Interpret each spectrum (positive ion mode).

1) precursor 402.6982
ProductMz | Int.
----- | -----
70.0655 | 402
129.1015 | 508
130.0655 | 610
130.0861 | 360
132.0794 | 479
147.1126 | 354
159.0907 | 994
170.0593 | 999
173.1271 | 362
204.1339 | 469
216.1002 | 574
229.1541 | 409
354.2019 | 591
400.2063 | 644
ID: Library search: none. Formula: undetermined. By mass alone: 159.0907 C10H11N2+, 130.0861 C6H12NO2+, 130.0655 C9H8N+, 70.0655 C4H8N+. RT 2.6 min.

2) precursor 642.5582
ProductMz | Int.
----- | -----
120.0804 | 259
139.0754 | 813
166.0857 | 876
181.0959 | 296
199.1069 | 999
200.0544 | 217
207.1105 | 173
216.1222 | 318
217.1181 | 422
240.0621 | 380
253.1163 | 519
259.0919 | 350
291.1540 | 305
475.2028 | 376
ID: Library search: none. Formula: undetermined. By mass alone: 120.0804 C8H10N+. RT 2.7 min.

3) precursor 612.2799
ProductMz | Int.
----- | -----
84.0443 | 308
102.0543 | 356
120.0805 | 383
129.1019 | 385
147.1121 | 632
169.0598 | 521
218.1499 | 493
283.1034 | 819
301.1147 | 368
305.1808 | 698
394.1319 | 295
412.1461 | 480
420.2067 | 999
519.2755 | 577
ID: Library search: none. Formula: undetermined. By mass alone: 169.0598 C7H9N2O3+, 147.1121 C6H15N2O2+, 120.0805 C8H10N+, 102.0543 C4H8NO2+, 84.0443 C4H6NO+. RT 2.8 min.

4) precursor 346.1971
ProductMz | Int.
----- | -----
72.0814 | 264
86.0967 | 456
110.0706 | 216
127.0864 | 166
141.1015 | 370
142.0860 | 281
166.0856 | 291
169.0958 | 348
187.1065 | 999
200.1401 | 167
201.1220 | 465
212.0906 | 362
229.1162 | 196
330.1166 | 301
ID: Tentatively Leu-Asp-Val, CC(C)CC(N)C(=O)NC(CC(=O)O)C(=O)NC(C(=O)O)C(C)C or a related isomer (C15H27N3O6, [M+H]+). Confidence 0.51. RT 2.8 min.
Assigned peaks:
  72.0814 C4H10N+
  86.0967 C5H12N+
  110.0706 C5H8N3+
  127.0864 C6H11N2O+
  141.1015 C7H13N2O+
  142.0860 C7H12NO2+
  166.0856 C9H12NO2+ loss of C6H16N2O4
  169.0958 C8H13N2O2+ loss of C7H15NO4
  187.1065 C8H15N2O3+ loss of C7H13NO3
  201.1220 C9H17N2O3+ loss of C6H11NO3
  212.0906 C10H14NO4+ loss of C5H14N2O2
  229.1162 C10H17N2O4+ loss of C5H11NO2

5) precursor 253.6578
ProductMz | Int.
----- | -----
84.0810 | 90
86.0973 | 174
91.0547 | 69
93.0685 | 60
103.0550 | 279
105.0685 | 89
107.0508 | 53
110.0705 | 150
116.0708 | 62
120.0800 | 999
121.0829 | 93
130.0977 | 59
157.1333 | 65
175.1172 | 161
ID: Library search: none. Formula: undetermined. RT 2.9 min.

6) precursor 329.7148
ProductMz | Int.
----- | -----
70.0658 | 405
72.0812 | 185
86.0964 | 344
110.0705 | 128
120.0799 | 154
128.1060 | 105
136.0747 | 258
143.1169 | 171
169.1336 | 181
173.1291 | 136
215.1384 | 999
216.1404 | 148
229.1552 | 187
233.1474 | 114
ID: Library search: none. Formula: undetermined. By mass alone: 120.0799 C8H10N+, 110.0705 C5H8N3+, 86.0964 C5H12N+, 72.0812 C4H10N+, 70.0658 C4H8N+. RT 2.9 min.

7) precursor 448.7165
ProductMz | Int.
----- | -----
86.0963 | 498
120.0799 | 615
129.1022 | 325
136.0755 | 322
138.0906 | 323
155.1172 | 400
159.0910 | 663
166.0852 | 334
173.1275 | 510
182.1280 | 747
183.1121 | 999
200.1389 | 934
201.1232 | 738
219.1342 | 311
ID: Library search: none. Formula: undetermined. By mass alone: 159.0910 C10H11N2+, 136.0755 C8H10NO+, 129.1022 C6H13N2O+, 120.0799 C8H10N+, 86.0963 C5H12N+. RT 3.0 min.

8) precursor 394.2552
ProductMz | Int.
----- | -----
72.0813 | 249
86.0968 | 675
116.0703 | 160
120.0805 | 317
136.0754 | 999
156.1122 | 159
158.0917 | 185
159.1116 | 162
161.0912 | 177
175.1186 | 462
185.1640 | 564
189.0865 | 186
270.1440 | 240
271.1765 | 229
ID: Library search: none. Formula: undetermined. By mass alone: 161.0912 C6H13N2O3+, 120.0805 C8H10N+, 116.0703 C5H10NO2+, 86.0968 C5H12N+, 72.0813 C4H10N+. RT 3.2 min.

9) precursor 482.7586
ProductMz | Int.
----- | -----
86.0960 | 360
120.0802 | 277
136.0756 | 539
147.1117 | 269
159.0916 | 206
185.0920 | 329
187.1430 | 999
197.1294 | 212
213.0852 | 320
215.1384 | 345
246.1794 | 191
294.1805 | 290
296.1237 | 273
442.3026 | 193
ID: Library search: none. Formula: undetermined. By mass alone: 147.1117 C6H15N2O2+, 136.0756 C8H10NO+, 120.0802 C8H10N+, 86.0960 C5H12N+. RT 3.3 min.

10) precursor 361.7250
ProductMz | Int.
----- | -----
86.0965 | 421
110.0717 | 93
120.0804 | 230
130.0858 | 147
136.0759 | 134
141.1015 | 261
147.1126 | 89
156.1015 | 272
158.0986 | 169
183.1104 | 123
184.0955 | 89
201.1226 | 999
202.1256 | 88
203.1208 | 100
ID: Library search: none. Formula: undetermined. By mass alone: 136.0759 C8H10NO+, 120.0804 C8H10N+, 86.0965 C5H12N+. RT 3.3 min.

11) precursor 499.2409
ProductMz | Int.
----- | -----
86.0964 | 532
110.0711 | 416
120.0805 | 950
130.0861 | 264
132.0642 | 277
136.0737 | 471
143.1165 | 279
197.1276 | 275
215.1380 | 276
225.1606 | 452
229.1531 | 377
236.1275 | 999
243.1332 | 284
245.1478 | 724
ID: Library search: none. Formula: undetermined. By mass alone: 132.0642 C5H10NO3+, 130.0861 C6H12NO2+, 120.0805 C8H10N+, 86.0964 C5H12N+. RT 3.4 min.

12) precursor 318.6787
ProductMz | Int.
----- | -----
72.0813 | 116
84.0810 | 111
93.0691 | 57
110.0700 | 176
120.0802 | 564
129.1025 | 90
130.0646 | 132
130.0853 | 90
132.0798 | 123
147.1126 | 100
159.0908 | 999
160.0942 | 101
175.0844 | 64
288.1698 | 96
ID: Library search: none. Formula: undetermined. By mass alone: 93.0691 C7H9+, 84.0810 C5H10N+, 72.0813 C4H10N+. RT 3.4 min.

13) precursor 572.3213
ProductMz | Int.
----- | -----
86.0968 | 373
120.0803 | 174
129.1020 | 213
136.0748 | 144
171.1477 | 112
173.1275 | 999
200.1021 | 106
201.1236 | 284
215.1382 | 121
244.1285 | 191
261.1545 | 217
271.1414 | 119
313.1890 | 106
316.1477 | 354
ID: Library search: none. Formula: undetermined. By mass alone: 120.0803 C8H10N+, 86.0968 C5H12N+. RT 3.4 min.

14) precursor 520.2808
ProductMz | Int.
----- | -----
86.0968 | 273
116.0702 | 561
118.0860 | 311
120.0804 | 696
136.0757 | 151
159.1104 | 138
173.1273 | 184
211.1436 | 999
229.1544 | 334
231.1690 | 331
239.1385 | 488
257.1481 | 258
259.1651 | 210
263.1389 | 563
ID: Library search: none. Formula: undetermined. By mass alone: 136.0757 C8H10NO+, 120.0804 C8H10N+, 118.0860 C5H12NO2+, 116.0702 C5H10NO2+, 86.0968 C5H12N+. RT 3.5 min.

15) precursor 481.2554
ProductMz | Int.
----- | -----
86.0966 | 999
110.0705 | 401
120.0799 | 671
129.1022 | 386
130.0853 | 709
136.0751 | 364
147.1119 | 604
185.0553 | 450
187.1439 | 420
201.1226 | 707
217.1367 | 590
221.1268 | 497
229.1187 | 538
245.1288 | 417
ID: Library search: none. Formula: undetermined. By mass alone: 147.1119 C6H15N2O2+, 129.1022 C6H13N2O+, 120.0799 C8H10N+, 110.0705 C5H8N3+, 86.0966 C5H12N+. RT 3.5 min.

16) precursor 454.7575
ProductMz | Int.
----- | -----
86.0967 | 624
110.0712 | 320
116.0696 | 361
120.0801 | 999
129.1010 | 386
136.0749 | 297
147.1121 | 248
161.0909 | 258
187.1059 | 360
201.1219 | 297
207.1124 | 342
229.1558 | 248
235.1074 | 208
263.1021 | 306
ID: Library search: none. Formula: undetermined. By mass alone: 161.0909 C6H13N2O3+, 120.0801 C8H10N+, 116.0696 C5H10NO2+, 86.0967 C5H12N+. RT 3.5 min.

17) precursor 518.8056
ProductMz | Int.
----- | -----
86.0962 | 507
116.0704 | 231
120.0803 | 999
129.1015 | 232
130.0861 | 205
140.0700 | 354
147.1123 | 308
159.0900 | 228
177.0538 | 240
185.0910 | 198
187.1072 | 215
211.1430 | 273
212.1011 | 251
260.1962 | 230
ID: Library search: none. Formula: undetermined. By mass alone: 130.0861 C6H12NO2+, 120.0803 C8H10N+, 116.0704 C5H10NO2+, 86.0962 C5H12N+. RT 3.7 min.

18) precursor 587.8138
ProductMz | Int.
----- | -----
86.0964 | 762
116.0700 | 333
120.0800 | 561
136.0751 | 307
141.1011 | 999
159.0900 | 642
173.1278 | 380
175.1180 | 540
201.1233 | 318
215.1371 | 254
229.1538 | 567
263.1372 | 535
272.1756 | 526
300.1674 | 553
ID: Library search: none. Formula: undetermined. By mass alone: 120.0800 C8H10N+, 116.0700 C5H10NO2+, 86.0964 C5H12N+. RT 3.7 min.

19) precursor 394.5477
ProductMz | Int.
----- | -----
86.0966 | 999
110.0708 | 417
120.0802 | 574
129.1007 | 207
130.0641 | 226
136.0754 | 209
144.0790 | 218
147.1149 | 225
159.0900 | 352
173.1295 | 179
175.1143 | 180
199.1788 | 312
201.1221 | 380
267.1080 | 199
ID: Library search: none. Formula: undetermined. By mass alone: 130.0641 C9H8N+, 120.0802 C8H10N+, 86.0966 C5H12N+. RT 3.7 min.

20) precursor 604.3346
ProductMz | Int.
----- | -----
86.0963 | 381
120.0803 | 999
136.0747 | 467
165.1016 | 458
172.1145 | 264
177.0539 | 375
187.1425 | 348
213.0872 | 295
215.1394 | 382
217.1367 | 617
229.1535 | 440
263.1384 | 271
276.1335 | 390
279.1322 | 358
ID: Tentative composition C30H46N5O8+. Confidence 0.56. RT 3.7 min.
Assigned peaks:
  86.0963 C5H12N+
  120.0803 C8H10N+
  136.0747 C8H10NO+
  165.1016 C9H13N2O+
  177.0539 C10H9O3+
  187.1425 C9H19N2O2+
  213.0872 C9H13N2O4+
  215.1394 C10H19N2O3+
  229.1535 C11H21N2O3+
  263.1384 C14H19N2O3+
  276.1335 C14H18N3O3+
  279.1322 C14H19N2O4+

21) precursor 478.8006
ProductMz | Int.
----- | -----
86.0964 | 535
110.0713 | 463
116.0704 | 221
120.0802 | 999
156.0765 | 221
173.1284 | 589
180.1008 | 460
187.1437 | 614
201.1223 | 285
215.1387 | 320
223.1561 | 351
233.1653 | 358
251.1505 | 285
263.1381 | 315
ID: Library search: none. Formula: undetermined. By mass alone: 120.0802 C8H10N+, 116.0704 C5H10NO2+, 86.0964 C5H12N+. RT 3.7 min.

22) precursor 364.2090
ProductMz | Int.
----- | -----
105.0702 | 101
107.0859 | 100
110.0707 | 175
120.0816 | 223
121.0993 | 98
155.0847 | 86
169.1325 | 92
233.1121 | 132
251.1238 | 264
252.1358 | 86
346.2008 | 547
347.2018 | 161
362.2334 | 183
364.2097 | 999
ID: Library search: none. Formula: undetermined. By mass alone: 155.0847 C12H11+, 107.0859 C8H11+, 105.0702 C8H9+. RT 3.8 min.

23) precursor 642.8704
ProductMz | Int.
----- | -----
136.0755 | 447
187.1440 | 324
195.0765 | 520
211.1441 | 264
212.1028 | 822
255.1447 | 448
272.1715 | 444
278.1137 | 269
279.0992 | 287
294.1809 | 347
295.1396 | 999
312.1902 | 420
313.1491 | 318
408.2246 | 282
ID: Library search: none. Formula: undetermined. By mass alone: 136.0755 C8H10NO+. RT 3.8 min.

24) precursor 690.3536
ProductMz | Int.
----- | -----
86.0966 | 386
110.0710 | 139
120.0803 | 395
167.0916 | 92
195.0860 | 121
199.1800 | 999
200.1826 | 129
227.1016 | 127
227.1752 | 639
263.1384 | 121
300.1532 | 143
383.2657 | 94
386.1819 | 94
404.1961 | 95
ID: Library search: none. Formula: undetermined. By mass alone: 120.0803 C8H10N+, 86.0966 C5H12N+. RT 4.1 min.

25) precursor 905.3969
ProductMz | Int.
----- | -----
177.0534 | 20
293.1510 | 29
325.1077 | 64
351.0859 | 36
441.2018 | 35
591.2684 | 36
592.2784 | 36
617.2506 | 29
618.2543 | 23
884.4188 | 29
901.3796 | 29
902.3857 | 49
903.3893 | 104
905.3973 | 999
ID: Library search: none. Formula: undetermined. RT 4.4 min.

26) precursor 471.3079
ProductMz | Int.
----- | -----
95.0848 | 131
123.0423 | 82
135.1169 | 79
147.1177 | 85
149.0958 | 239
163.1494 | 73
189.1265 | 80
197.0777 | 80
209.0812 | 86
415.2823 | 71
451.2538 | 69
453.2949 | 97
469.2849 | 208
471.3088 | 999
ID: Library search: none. Formula: undetermined. Losses from the precursor: H2O to 453.2949. By mass alone: 135.1169 C10H15+, 95.0848 C7H11+. RT 5.6 min.

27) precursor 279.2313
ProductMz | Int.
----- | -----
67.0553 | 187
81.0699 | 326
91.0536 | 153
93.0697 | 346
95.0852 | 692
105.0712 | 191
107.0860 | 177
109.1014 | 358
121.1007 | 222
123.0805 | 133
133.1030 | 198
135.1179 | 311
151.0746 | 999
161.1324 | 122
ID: Composition C18H31O2+; not identified further. Likely class: Fatty Acyls. This scan alone may not settle the call. Confidence 0.98. RT 5.7 min.
Assigned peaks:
  81.0699 C6H9+ loss of C12H22O2
  91.0536 C7H7+ loss of C11H24O2
  93.0697 C7H9+ loss of C11H22O2
  95.0852 C7H11+ loss of C11H20O2
  107.0860 C8H11+ loss of C10H20O2
  109.1014 C8H13+ loss of C10H18O2
  121.1007 C9H13+ loss of C9H18O2
  123.0805 C8H11O+ loss of C10H20O
  151.0746 C9H11O2+ loss of C9H20
  161.1324 C12H17+ loss of C6H14O2

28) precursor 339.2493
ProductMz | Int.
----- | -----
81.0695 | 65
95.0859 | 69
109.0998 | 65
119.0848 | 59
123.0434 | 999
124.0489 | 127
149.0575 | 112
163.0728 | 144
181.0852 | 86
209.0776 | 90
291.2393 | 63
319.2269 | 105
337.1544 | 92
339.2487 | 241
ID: Tentative composition C18H36NaO4+. RT 6.3 min.

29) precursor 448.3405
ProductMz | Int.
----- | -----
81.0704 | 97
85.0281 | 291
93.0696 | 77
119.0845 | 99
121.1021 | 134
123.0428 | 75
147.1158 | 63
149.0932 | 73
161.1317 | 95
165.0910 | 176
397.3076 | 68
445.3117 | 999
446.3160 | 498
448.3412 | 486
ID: Tentative composition C27H46NO4+. Some main peaks are unassigned, so the spectrum may be mixed. RT 6.6 min.

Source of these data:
Organism: Mus musculus
MS platform: maXis
Study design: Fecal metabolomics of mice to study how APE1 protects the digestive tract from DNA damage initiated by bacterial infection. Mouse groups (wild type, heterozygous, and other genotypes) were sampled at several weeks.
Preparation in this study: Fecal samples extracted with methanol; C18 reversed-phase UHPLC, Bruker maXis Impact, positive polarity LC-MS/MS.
Sample metadata: material: feces; method: C18 RP-UHPLC, positive mode, maXis Impact; extract: methanol
Study: SEED Mouse Fecal
